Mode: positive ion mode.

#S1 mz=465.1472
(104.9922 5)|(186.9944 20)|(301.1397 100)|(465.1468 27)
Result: Ranked ion formulas (unconfirmed): C16H30KN2O11+ (85% of fragment height). RT = 0.4 min

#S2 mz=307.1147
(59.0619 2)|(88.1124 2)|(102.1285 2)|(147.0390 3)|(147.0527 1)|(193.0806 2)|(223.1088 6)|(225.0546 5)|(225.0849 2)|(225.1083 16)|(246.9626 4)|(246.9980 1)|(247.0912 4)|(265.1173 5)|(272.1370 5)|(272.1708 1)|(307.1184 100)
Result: Small ions: 102.1285 C6H16N+, 88.1124 C5H14N+, 59.0619 C2H7N2+. RT = 0.4 min

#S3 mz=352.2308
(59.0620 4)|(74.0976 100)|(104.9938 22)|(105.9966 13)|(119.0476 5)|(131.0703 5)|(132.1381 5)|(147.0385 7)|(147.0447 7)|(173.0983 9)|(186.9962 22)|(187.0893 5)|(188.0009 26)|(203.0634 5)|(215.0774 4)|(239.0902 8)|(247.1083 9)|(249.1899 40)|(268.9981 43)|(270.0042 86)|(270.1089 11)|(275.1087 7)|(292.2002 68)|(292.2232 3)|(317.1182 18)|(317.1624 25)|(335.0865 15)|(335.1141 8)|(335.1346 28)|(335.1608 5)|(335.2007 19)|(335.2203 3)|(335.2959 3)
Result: Small ions: 132.1381 C7H18NO+, 74.0976 C4H12N+. RT = 0.4 min

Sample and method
Method: QTOF positive mode
Material: lipid standards
Run type: standard
Project: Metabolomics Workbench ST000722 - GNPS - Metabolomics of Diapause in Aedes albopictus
